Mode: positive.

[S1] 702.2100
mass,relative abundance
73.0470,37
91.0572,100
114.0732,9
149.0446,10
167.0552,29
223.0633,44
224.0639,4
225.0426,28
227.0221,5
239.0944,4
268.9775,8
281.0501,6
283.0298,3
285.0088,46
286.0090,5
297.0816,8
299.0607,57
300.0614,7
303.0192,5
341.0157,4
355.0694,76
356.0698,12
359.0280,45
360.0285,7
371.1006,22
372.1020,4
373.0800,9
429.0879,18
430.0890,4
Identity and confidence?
Likely siloxane background ion. Confidence 0.95. It comes off at 9.6 min.

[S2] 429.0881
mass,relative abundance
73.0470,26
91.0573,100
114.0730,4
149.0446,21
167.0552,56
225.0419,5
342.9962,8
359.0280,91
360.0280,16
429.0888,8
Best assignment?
Likely siloxane background ion. Confidence 0.95. It comes off at 9.6 min.

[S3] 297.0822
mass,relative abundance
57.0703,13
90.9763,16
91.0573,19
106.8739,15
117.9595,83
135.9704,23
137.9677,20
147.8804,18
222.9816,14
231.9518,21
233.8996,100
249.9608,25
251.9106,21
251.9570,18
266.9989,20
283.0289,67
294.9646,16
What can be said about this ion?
Likely metal adduct ion. This scan alone may not settle the call. Confidence 0.70. It comes off at 9.6 min.

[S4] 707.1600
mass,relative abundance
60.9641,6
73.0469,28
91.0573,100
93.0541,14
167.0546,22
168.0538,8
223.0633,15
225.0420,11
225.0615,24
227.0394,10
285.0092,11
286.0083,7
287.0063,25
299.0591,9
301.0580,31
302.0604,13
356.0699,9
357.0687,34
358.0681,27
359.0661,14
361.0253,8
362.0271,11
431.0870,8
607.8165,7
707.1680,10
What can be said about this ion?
Ranked ion formulas (unconfirmed): C27H35N2O18S+ (score 0.12, explains 94%). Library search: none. It comes off at 9.6 min.

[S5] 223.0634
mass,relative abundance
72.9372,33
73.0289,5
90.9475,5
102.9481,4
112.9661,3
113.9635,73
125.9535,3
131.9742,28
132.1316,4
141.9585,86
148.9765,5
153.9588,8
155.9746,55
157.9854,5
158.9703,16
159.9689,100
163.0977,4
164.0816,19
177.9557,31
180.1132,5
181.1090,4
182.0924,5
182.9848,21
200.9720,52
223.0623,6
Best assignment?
Likely inorganic or metal-containing ion. Confidence 0.80. It comes off at 9.6 min.

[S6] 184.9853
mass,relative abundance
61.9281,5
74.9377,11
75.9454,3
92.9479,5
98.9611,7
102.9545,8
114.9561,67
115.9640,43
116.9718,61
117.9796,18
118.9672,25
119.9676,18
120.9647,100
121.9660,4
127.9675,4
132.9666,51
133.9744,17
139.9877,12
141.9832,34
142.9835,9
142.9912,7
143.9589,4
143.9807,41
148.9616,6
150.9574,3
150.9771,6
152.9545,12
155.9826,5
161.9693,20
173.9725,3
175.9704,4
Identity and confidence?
Likely inorganic or metal-containing ion. Confidence 0.80. It comes off at 9.6 min.

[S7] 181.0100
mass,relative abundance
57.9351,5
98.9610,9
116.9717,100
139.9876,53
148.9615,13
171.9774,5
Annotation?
Likely inorganic or metal-containing ion. Confidence 0.80. It comes off at 9.6 min.

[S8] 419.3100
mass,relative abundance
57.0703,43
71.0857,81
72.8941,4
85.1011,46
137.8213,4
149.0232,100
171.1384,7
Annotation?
Formula: undetermined. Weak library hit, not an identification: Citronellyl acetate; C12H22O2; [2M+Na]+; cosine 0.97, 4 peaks. It comes off at 9.6 min.

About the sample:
Source given for the study: food fermentation metagenome
Instrument: Q Exactive
Preparation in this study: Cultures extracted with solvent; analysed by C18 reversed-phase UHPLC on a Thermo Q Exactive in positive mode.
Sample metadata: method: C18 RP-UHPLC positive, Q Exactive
Project: cheese cultures - Jan 2018
